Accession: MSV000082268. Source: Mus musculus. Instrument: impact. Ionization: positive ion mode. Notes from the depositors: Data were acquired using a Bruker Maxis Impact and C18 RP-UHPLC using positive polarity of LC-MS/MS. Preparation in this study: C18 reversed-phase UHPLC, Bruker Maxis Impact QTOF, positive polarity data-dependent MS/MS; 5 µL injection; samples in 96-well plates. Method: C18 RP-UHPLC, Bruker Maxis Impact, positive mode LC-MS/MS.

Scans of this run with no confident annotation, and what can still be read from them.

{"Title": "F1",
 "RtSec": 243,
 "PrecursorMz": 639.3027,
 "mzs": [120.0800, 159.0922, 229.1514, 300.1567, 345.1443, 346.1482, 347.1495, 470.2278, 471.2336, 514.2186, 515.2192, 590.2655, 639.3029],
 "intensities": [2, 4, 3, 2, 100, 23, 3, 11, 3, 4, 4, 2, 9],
 "ion": ["", "C10H11N2+", "", "", "C18H21N2O5+", "", "", "C25H32N3O6+ (loss of C8H11NO3)", "", "", "", "", "C33H43N4O9+ precursor"]}
Interpretation: C33H43N4O9+; most likely C33H42N4O9 as [M+H]+. No structure assigned. Class: Tetrapyrroles and derivatives. Estimated probability 0.76.

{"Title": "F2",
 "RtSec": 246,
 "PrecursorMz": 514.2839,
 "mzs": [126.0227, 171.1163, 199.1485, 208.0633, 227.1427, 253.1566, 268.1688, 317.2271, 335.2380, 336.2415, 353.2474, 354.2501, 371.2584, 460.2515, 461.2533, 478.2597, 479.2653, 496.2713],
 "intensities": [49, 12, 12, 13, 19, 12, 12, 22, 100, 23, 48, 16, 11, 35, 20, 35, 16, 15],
 "ion": ["C2H8NO3S+", "C13H15+", "C15H19+", "C7H14NO4S+", "C16H19O+", "", "C18H22NO+", "C24H29+ (loss of C2H15NO7S)", "C24H31O+ (loss of C2H13NO6S)", "", "C24H33O2+ (loss of C2H11NO5S)", "", "C24H35O3+ (loss of C2H9NO4S)", "C26H38NO4S+ (loss of 3 H2O)", "", "", "", "C26H42NO6S+ (loss of H2O)"]}
Interpretation: [M+H]+ of C26H43NO7S; best candidate, uncertain: 7-oxo-taurodeoxycholate, CC(CCC(=O)NCCS(=O)(=O)O)C1CCC2C3C(=O)CC4CC(O)CCC4(C)C3CC(O)C12C. Class: Steroids and steroid derivatives. Estimated probability 0.69.
Candidates for C26H43NO7S [M+H]+, with the chance of each: 7-oxo-taurodeoxycholate, CC(CCC(=O)NCCS(=O)(=O)O)C1CCC2C3C(=O)CC4CC(O)CCC4(C)C3CC(O)C12C, p=0.69 | none of these, p=0.31

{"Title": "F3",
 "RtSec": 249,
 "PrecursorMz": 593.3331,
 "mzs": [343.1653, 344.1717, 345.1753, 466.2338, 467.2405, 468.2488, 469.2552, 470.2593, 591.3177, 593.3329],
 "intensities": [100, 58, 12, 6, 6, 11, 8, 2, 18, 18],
 "ion": ["C19H23N2O4+", "C19H24N2O4+•", "", "C26H32N3O5+ (loss of C7H13NO)", "", "C26H34N3O5+ (loss of C7H11NO)", "", "", "", "C33H45N4O6+ precursor"]}
Interpretation: C33H45N4O6+; most likely C33H44N4O6 as [M+H]+. No structure assigned. Class: Tetrapyrroles and derivatives. Estimated probability 0.88.
Candidates for C33H44N4O6 [M+H]+, with the chance of each: CCC1=C(C)C(=O)NC1CC1=NC(=Cc2[nH]c(CC3NC(=O)C(CC)C3C)c(C)c2CCC(=O)O)C(CCC(=O)O)=C1C (in silico), p=0.12 | CCC=C(C)C(Cc1[nH]c(C=C2N=C(CC3NC(=O)C(C)=C3CC)C(C)=C2CCC(=O)O)c(CCC(=O)O)c1C)NC=O, p=0.04 | none of these, p=0.84

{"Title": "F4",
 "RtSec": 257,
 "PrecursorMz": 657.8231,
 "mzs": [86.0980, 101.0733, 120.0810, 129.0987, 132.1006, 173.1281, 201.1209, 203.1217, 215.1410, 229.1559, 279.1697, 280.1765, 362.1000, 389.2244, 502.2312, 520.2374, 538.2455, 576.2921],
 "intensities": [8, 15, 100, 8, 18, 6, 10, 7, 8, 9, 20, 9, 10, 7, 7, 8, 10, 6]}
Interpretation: Small ions: 120.0810 C8H10N+. Commonly read as 120.0810 (phenylalanine immonium), though other structures fit. Formula: undetermined. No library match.

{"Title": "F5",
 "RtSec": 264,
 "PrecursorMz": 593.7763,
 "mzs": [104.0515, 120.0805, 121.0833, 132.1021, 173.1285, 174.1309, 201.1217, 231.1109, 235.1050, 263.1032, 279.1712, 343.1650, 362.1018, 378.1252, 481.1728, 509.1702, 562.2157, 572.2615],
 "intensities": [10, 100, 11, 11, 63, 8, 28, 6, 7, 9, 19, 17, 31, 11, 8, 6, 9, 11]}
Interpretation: Small ions: 173.1285 C8H17N2O2+, 132.1021 C6H14NO2+, 120.0805 C8H10N+. Commonly read as 120.0805 (phenylalanine immonium), though other structures fit. Formula: undetermined. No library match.

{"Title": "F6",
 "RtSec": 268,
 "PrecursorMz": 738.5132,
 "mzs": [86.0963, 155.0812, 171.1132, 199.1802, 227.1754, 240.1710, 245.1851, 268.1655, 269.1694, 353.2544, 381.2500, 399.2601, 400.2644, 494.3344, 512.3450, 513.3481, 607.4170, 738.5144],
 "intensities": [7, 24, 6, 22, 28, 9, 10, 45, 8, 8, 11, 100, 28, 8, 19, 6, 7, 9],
 "ion": ["C5H12N+", "C7H11N2O2+", "C8H15N2O2+", "C11H23N2O+", "C12H23N2O2+", "C12H22N3O2+", "C12H25N2O3+", "C13H22N3O3+", "", "", "C19H33N4O4+", "C19H35N4O5+", "", "C25H44N5O5+", "C25H46N5O6+", "", "C31H55N6O6+ (loss of C6H13NO2)", "C37H68N7O8+ precursor"]}
Interpretation: C37H68N7O8+; most likely C37H67N7O8 as [M+H]+. No structure assigned. Class: Carboxylic acids and derivatives. Estimated probability 0.86.

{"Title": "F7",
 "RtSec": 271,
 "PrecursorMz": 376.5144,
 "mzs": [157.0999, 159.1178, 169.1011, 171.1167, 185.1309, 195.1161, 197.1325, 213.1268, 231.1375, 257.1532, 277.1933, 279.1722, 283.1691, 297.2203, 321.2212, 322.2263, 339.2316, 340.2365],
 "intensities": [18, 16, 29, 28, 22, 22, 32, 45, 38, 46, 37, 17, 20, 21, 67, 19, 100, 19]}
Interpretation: Small ions: 171.1167 C13H15+, 169.1011 C13H13+. Formula: undetermined. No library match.

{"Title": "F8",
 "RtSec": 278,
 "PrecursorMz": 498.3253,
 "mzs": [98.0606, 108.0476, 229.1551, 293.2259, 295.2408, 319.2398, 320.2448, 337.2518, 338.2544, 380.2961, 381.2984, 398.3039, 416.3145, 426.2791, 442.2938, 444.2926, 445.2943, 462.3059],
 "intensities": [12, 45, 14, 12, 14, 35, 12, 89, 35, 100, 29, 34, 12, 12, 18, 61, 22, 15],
 "ion": ["C5H8NO+", "C3H10NOS+", "", "", "", "", "", "C24H33O+ (loss of C3H15NO4S)", "", "C26H38NO+ (loss of CH10O4S)", "", "C26H40NO2+ (loss of CH8O3S)", "C26H42NO3+ (loss of CH6O2S)", "C24H42O4S+•", "", "C27H42NO2S+ (loss of 3 H2O)", "", ""]}
Interpretation: [M+H]+ of C27H47NO5S; best candidate, uncertain: CC(CCC(=O)NCCS(C)=O)C1CCC2C3C(O)CC4CC(O)CCC4(C)C3CC(O)C12C. Class: Steroids and steroid derivatives. Estimated probability 0.51.
Candidates for C27H47NO5S [M+H]+, with the chance of each: CC(CCC(=O)NCCS(C)=O)C1CCC2C3C(O)CC4CC(O)CCC4(C)C3CC(O)C12C, p=0.51 | none of these, p=0.49

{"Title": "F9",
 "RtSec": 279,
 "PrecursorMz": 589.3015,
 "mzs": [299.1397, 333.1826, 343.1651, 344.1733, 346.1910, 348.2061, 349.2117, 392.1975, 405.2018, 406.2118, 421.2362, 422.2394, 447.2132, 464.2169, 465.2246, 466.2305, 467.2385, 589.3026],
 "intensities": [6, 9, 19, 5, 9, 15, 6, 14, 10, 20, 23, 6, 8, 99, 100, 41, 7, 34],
 "ion": ["C17H19N2O3+", "", "C19H23N2O4+", "", "C22H24N3O+", "C22H26N3O+", "", "C23H26N3O3+ (loss of C10H15NO3)", "C21H29N2O6+ (loss of C12H12N2)", "C24H28N3O3+ (loss of C9H13NO3)", "C27H33O4+ (loss of C6H8N4O2)", "", "", "C26H30N3O5+ (loss of C7H11NO)", "C26H31N3O5+•", "", "", "C33H41N4O6+ precursor"]}
Interpretation: C33H41N4O6+; most likely C33H40N4O6 as [M+H]+. No structure assigned. Class: Tetrapyrroles and derivatives. Estimated probability 0.87.
Candidates for C33H40N4O6 [M+H]+, with the chance of each: CC=C1C(=CC2=NC(=Cc3[nH]c(CC4NC(=O)C(CC)=C4C)c(C)c3CCC(=O)O)C(CCC(=O)O)=C2C)NC(=O)C1C (in silico), p=0.13 | none of these, p=0.87

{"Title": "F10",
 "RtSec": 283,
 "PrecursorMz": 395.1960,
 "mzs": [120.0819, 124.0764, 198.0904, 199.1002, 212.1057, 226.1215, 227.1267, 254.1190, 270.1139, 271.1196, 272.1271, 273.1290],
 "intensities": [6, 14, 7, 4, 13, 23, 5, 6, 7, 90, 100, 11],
 "ion": ["", "C7H10NO+", "C13H12NO+ (loss of C10H15NO3)", "", "", "", "", "", "", "C16H17NO3+•", "C16H18NO3+ (loss of C7H9NO)", ""]}
Interpretation: Best ion formula, uncertain: C23H27N2O4+. Estimated probability 0.81.

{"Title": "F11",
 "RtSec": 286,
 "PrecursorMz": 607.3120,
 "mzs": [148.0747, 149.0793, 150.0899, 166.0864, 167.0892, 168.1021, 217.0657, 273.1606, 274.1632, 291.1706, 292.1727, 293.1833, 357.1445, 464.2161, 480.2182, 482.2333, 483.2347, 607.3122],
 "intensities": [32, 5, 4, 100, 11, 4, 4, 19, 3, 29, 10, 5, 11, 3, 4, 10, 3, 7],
 "ion": ["", "", "", "C9H12NO2+", "", "C9H14NO2+", "", "C16H21N2O2+", "", "C16H23N2O3+", "", "", "C19H21N2O5+", "", "C31H30NO4+ (loss of C2H13N3O3)", "C31H32NO4+ (loss of C2H11N3O3)", "", "C33H43N4O7+ precursor"]}
Interpretation: C33H43N4O7+; most likely C33H42N4O7 as [M+H]+. No structure assigned. Class: Tetrapyrroles and derivatives. Estimated probability 0.70.

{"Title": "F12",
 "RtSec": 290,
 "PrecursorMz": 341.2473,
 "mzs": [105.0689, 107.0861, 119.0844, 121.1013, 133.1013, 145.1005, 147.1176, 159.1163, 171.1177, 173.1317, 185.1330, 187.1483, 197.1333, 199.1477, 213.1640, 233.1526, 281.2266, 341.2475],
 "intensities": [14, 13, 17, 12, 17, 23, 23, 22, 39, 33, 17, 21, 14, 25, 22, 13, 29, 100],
 "ion": ["C8H9+", "C8H11+", "", "C9H13+", "C10H13+", "C11H13+ (loss of C12H20O2)", "C11H15+ (loss of C12H18O2)", "C12H15+ (loss of C11H18O2)", "C13H15+ (loss of C10H18O2)", "C13H17+ (loss of C10H16O2)", "C14H17+ (loss of C9H16O2)", "C14H19+ (loss of C9H14O2)", "C15H17+ (loss of C8H16O2)", "C15H19+ (loss of C8H14O2)", "C16H21+ (loss of C7H12O2)", "C15H21O2+ (loss of C8H12)", "C21H29+ (loss of C2H4O2)", "C23H33O2+ precursor"]}
Interpretation: C23H33O2+; most likely C23H36O4 as [M+H-2H2O]+. No structure assigned. Class: Steroids and steroid derivatives. Estimated probability 0.83.
Candidates for C23H36O4 [M+H-2H2O]+, with the chance of each: CC(CC(=O)O)C1CCC2C3C=CC4CC(O)CCC4(C)C3CC(O)C12C, p=0.08 | CC(CC(=O)O)C1C=CC2C3C(O)CC4CC(O)CCC4(C)C3CCC12C (in silico), p=0.03 | none of these, p=0.89

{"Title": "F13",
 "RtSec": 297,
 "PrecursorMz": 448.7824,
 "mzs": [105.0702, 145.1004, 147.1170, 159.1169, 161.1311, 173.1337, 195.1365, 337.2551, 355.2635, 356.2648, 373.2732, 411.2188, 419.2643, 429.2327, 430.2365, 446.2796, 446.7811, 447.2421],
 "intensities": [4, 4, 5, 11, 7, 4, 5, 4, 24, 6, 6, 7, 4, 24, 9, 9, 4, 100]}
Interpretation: Small ions: 159.1169 C12H15+, 147.1170 C11H15+. Formula: undetermined. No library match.

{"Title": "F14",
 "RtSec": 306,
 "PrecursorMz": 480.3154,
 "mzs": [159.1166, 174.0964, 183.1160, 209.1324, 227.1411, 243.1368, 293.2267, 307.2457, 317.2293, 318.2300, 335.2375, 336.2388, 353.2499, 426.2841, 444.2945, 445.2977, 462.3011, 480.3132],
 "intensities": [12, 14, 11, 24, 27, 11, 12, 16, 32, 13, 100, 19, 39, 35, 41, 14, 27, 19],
 "ion": ["C12H15+", "", "C14H15+", "C16H17+", "", "C16H19O2+", "", "C20H35S+ (loss of C7H11NO4)", "C21H33S+ (loss of C6H13NO4)", "", "C24H31O+ (loss of C3H15NO3S)", "", "C21H37O2S+ (loss of C6H9NO2)", "C27H40NOS+ (loss of 3 H2O)", "C27H42NO2S+ (loss of 2 H2O)", "", "", "C27H46NO4S+ precursor"]}
Interpretation: Likely CSCCNC(=O)CCC(C)C1CCC2C3C(=O)CC4CC(O)CCC4(C)C3CC(O)C12C (C27H45NO4S, [M+H]+). Class: Steroids and steroid derivatives. Estimated probability 0.73.
Candidates for C27H45NO4S [M+H]+, with the chance of each: CSCCNC(=O)CCC(C)C1CCC2C3C(=O)CC4CC(O)CCC4(C)C3CC(O)C12C, p=0.73 | none of these, p=0.27

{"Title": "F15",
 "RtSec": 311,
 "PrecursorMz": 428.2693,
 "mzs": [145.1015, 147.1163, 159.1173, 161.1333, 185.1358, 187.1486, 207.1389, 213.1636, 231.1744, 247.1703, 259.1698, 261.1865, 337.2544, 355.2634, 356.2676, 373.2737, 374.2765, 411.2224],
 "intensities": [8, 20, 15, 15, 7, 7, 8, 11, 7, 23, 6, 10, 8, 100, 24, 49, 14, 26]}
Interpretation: Small ions: 159.1173 C12H15+, 147.1163 C11H15+, 145.1015 C11H13+. Formula: undetermined. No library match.

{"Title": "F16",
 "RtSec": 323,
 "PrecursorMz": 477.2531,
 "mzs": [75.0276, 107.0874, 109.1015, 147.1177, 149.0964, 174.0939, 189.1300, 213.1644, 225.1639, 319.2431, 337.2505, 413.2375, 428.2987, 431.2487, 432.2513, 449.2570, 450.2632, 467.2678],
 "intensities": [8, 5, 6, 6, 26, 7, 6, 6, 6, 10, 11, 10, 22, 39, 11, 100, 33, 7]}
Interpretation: Mass differences fit CO to 449.2570, CH2O2 to 431.2487, CH2O2 + H2O to 413.2375. Small ions: 149.0964 C10H13O+, 109.1015 C8H13+. Formula: undetermined. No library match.

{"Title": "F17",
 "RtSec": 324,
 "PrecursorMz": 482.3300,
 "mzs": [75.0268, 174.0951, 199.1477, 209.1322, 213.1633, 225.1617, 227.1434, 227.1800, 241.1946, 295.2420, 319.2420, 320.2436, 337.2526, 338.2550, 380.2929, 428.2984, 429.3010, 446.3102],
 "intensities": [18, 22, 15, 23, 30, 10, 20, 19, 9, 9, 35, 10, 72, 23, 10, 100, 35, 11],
 "ion": ["C3H7S+", "C8H16NOS+", "C15H19+", "C16H17+", "C16H21+", "", "C16H19O+", "C17H23+", "C18H25+", "", "C24H31+ (loss of C3H17NO4S)", "", "C24H33O+ (loss of C3H15NO3S)", "", "", "C27H42NOS+ (loss of 3 H2O)", "", "C27H44NO2S+ (loss of 2 H2O)"]}
Interpretation: [M+H]+ of C27H47NO4S; best candidate, uncertain: CSCCNC(=O)CCC(C)C1CCC2C3C(O)CC4CC(O)CCC4(C)C3CC(O)C12C. Class: Steroids and steroid derivatives. Estimated probability 0.53.
Candidates for C27H47NO4S [M+H]+, with the chance of each: CSCCNC(=O)CCC(C)C1CCC2C3C(O)CC4CC(O)CCC4(C)C3CC(O)C12C, p=0.53 | CSCCNC(=O)CCC(C)C1CCC2C3C(O)C(O)C4CC(O)CCC4(C)C3CCC12C, p=0.09 | none of these, p=0.38

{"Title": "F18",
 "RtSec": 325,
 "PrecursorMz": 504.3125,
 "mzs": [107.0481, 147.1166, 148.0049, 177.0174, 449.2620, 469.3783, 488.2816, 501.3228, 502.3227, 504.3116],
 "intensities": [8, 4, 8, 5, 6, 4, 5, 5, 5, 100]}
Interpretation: The ion is C27H47NNaO4S+. This ion alone may not settle the call.

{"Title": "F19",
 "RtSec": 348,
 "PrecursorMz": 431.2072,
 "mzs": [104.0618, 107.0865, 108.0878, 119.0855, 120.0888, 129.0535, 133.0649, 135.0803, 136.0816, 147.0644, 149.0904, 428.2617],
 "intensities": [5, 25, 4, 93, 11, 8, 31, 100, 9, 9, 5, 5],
 "ion": ["", "", "", "C9H11+", "", "", "C9H9O+", "C9H11O+", "", "C6H11O4+", "", ""]}
Interpretation: The ion is C24H31O7+. A better scan would help confirm this. Estimated probability 0.96.

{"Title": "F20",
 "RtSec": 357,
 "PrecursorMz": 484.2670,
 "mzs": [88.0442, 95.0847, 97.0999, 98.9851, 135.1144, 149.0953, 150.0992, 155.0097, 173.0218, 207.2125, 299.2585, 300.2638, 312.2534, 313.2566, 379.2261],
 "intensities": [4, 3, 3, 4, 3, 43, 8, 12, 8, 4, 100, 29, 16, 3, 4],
 "ion": ["", "", "", "H4O4P+", "", "C10H13O+", "", "C3H8O5P+", "C3H10O6P+", "", "C18H35O3+ (loss of C3H8NO6P)", "", "C18H34NO3+ (loss of C3H9O6P)", "", ""]}
Interpretation: Likely the lipid LPS 15:0 (C21H42NO9P, [M+H]+). Estimated probability 0.84.

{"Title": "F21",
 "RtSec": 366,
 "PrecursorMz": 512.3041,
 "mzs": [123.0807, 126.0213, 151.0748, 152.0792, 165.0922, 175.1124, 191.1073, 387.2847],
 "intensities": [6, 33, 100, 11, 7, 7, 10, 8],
 "ion": ["C8H11O+", "C2H8NO3S+", "C9H11O2+", "", "", "C12H15O+", "C12H15O2+", ""]}
Interpretation: C27H46NO6S+; most likely C27H45NO6S as [M+H]+. No structure assigned. Estimated probability 0.84.
Candidates for C27H45NO6S [M+H]+, with the chance of each: Cc1c(O)cc2c(c1C)OC(C)(CCCC(C)CCCC(C)CCC(=O)NCCS(=O)(=O)O)CC2 (in silico), p=0.17 | none of these, p=0.83

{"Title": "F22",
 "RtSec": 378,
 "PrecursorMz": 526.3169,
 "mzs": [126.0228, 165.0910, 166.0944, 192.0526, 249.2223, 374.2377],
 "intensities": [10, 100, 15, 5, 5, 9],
 "ion": ["C2H8NO3S+", "C10H13O2+", "", "", "", ""]}
Interpretation: C28H48NO6S+; most likely C28H47NO6S as [M+H]+. No structure assigned. Class: Prenol lipids. Estimated probability 0.89.
Candidates for C28H47NO6S [M+H]+, with the chance of each: Cc1c(C)c2c(c(C)c1O)CCC(C)(CCCC(C)CCCC(C)CCC(=O)NCCS(=O)(=O)O)O2 (in silico), p=0.17 | none of these, p=0.83

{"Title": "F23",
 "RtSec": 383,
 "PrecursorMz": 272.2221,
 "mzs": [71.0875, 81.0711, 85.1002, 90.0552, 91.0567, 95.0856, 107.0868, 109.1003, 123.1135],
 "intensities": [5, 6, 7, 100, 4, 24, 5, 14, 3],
 "ion": ["", "", "C6H13+ (loss of C9H17NO3)", "C3H8NO2+ (loss of C12H22O)", "", "C7H11+ (loss of C8H19NO3)", "", "C8H13+ (loss of C7H17NO3)", ""]}
Interpretation: C15H30NO3+; most likely C15H29NO3 as [M+H]+. No structure assigned. Class: Carboxylic acids and derivatives. A better scan would help confirm this. Estimated probability 0.92.
Candidates for C15H29NO3 [M+H]+, with the chance of each: 2-(dodecanoylamino)propanoic acid, CCCCCCCCCCCC(=O)NC(C)C(=O)O, p=0.11 | N-Dodecanoyl-N-methylglycine, CCCCCCCCCCCC(=O)N(C)CC(=O)O, p=0.04 | none of these, p=0.85

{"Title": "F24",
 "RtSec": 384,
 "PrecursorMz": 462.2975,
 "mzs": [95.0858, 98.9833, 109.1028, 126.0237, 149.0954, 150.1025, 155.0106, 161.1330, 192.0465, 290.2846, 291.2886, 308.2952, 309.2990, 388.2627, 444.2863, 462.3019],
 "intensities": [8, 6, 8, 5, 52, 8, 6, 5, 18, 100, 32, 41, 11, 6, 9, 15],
 "ion": ["C7H11+", "H4O4P+", "", "", "C10H13O+", "", "C3H8O5P+", "C12H17+", "", "C20H36N+ (loss of C3H9O6P)", "", "C20H38NO+ (loss of C3H7O5P)", "", "", "C23H43NO5P+ (loss of H2O)", "C23H45NO6P+ precursor"]}
Interpretation: Likely the lipid LPE O-18:3 (C23H44NO6P, [M+H]+). Estimated probability 0.85.

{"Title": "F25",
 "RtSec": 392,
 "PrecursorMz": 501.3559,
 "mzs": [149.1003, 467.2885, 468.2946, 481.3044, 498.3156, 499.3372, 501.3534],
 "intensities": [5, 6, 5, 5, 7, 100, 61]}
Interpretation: Best ion formula, uncertain: C29H50NaO5+. A better scan would help confirm this.
